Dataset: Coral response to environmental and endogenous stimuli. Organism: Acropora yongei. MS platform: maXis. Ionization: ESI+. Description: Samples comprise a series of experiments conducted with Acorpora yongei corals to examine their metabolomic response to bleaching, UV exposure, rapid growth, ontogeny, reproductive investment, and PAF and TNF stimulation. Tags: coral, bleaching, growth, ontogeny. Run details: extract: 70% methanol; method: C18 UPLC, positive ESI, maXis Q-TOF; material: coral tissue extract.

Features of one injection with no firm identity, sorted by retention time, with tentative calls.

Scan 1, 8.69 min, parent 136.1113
136.114 (41) 134.096 (42) 132.079 (14) 124.082 (5)
123.095 (9) 122.934 (4) 122.095 (8) 121.088 (100)
120.143 (4) 120.081 (77)[C8H10N+ loss of CH4] 119.072 (10) 118.067 (9)
109.086 (7) 108.076 (8) 106.066 (18)[C7H8N+ loss of C2H6] 105.060 (8)
103.052 (6) 98.956 (4) 93.066 (9) 91.051 (9)
70.930 (4)
ID: Tentative composition C9H14N+. A better scan would help confirm this.

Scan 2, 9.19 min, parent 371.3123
326.357 (13) 325.325 (18) 324.319 (12) 200.955 (15)
199.131 (11)[C11H19O3+ loss of C11H24O] 175.042 (10) 129.056 (100)[C6H9O3+] 111.046 (41)[C6H7O2+]
102.062 (11) 101.060 (46)[C5H9O2+]
ID: [M+H]+ of C22H42O4; best candidate, uncertain: Di(2-ethylhexyl) adipate, CCCCC(CC)COC(=O)CCCCC(=O)OCC(CC)CCCC. Class: Fatty Acyls.
Candidates for C22H42O4 [M+H]+, with the chance of each: Di(2-ethylhexyl) adipate, CCCCC(CC)COC(=O)CCCCC(=O)OCC(CC)CCCC, p=0.54; Dioctyl adipate, CCCCCCCCOC(=O)CCCCC(=O)OCCCCCCCC, p=0.10; other, p=0.36

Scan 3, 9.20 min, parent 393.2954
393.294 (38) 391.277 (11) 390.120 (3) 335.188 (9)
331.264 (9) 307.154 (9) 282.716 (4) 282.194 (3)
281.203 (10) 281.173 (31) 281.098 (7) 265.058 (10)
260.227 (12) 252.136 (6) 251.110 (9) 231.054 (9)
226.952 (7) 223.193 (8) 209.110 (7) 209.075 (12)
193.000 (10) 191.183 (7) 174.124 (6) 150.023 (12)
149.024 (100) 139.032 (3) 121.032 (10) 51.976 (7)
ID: Tentative composition C22H42NaO4+. A better scan would help confirm this.

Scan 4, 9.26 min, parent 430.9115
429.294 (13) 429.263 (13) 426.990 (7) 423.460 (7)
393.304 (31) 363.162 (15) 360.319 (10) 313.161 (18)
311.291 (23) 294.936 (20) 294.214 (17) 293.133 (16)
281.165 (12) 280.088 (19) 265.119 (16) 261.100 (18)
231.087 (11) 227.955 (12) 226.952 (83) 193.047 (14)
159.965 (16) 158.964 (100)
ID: Likely inorganic or metal-containing ion. A better scan would help confirm this.

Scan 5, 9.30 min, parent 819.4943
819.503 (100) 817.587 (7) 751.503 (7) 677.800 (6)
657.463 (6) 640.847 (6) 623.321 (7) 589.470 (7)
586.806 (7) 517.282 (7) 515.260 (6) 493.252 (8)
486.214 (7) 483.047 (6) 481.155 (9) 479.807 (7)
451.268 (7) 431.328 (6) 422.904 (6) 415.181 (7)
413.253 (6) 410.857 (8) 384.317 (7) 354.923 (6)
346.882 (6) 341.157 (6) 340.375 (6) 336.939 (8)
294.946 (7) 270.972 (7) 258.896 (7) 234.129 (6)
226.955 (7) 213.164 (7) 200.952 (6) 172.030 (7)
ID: Tentative composition C44H77KO9P+. This ion alone may not settle the call.

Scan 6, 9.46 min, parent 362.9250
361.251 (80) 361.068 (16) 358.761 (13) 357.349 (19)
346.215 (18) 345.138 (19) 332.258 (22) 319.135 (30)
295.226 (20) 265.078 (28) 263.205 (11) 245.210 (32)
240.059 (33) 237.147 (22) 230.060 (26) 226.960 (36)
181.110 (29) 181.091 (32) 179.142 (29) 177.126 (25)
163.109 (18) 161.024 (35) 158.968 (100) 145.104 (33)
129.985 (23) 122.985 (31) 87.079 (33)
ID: Likely inorganic or metal-containing ion. A better scan would help confirm this.

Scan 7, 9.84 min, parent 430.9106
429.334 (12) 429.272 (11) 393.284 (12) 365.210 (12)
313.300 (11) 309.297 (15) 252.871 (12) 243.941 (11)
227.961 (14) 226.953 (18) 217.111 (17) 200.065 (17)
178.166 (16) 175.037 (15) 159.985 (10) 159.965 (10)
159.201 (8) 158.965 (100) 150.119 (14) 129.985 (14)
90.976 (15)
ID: Likely inorganic or metal-containing ion. A better scan would help confirm this.

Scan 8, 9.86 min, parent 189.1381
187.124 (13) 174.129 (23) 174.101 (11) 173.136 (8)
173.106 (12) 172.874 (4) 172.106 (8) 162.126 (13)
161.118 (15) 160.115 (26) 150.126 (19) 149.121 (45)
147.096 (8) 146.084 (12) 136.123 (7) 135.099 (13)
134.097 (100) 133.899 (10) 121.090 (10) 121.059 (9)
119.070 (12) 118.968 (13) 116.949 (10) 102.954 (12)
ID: Likely formula C12H16N2 ([M+H]+, ion C12H17N2+).

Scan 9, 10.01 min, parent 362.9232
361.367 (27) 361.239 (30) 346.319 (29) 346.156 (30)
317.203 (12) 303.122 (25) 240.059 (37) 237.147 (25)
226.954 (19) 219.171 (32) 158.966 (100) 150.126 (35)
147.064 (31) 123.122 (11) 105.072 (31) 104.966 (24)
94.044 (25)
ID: Likely inorganic or metal-containing ion. A better scan would help confirm this.

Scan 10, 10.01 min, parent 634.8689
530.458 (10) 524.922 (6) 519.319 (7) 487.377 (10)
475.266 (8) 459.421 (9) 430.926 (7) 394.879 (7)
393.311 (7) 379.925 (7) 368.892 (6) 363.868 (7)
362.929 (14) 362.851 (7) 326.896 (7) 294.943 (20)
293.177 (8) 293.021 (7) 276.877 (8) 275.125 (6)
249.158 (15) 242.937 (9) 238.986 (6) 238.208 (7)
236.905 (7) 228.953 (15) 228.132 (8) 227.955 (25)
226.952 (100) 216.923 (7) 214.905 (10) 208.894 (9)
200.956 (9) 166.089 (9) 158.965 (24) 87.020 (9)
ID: Likely inorganic or metal-containing ion. A better scan would help confirm this.

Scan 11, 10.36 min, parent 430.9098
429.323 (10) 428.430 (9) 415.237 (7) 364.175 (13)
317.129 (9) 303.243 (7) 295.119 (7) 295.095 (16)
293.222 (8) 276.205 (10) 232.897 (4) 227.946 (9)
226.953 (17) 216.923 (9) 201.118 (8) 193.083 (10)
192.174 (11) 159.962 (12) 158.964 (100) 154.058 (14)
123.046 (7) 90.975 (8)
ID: Likely inorganic or metal-containing ion. A better scan would help confirm this.

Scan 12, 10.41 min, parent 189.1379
174.124 (11) 173.130 (14) 172.118 (11) 163.964 (11)
160.110 (13) 159.103 (15) 150.145 (9) 150.123 (15)
149.121 (61) 135.101 (25) 134.096 (100)[C9H12N+ loss of C3H5N] 130.954 (3)
123.091 (6)[C7H11N2+ loss of C5H6] 118.969 (23) 110.059 (10) 108.907 (9)
ID: Tentative composition C12H17N2+. A better scan would help confirm this.

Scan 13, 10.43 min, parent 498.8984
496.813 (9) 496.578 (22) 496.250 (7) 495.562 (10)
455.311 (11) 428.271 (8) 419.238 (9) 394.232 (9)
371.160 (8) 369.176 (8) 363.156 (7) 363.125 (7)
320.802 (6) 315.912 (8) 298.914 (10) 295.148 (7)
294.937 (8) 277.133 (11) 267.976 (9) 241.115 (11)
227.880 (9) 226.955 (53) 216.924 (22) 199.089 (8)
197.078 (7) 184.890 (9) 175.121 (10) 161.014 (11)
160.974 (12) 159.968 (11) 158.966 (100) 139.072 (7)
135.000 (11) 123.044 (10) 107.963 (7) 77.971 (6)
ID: Likely inorganic or metal-containing ion. A better scan would help confirm this.

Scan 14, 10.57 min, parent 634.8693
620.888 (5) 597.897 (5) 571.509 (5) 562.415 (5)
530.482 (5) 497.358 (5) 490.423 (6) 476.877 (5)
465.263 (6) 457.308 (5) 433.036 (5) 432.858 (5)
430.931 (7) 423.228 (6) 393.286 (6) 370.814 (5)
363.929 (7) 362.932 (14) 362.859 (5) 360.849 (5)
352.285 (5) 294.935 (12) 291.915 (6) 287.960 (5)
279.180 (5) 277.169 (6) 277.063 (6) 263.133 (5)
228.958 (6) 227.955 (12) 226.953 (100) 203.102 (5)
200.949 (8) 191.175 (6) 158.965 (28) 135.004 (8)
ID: Likely inorganic or metal-containing ion. A better scan would help confirm this.

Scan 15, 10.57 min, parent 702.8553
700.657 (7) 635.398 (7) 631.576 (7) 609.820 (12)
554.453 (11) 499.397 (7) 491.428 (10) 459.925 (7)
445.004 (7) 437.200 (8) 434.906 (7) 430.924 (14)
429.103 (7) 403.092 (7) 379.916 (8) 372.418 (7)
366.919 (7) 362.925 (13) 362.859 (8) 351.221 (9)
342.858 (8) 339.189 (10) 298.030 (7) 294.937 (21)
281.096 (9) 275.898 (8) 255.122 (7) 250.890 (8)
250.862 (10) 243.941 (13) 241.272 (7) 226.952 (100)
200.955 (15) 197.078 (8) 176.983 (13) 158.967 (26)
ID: Reads as salt cluster ion (C7H14O21P2Na9+). A better scan would help confirm this.

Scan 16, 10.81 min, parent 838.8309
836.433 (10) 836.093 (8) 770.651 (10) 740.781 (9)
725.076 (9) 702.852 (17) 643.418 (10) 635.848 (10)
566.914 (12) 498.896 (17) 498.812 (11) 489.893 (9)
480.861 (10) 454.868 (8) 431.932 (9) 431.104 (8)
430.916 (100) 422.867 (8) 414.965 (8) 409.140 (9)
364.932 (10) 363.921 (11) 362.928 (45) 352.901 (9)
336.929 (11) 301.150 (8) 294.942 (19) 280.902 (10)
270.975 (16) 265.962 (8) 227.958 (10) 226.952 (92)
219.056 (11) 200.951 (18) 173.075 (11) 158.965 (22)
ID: Reads as salt cluster ion (C9H8O17F12P2Na7+). A better scan would help confirm this.
